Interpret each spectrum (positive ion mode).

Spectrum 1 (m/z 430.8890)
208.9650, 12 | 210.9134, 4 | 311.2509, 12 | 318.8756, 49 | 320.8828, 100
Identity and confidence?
Likely inorganic or metal-containing ion. This scan alone may not settle the call. It comes off at 2264 s.

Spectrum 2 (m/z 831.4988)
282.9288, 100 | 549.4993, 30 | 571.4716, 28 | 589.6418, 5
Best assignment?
The ion is C41H77NaO13P+. This scan alone may not settle the call. Much of the strong signal is not assigned to this ion. It comes off at 2266 s.

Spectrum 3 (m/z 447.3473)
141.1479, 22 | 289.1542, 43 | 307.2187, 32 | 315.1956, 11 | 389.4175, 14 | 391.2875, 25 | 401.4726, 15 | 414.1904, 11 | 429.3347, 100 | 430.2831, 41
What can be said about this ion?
The ion is C28H47O4+. It comes off at 2270 s.

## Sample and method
Organism: Homo sapiens
Acquired on: LTQ Orbitrap Velos
Extract: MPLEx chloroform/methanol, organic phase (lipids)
Material: cultured lung cells, lipid extract
Time: 24 h
Strain: Calu-3
Method: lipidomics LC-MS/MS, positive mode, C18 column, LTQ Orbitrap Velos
Treatment: mock infection
Data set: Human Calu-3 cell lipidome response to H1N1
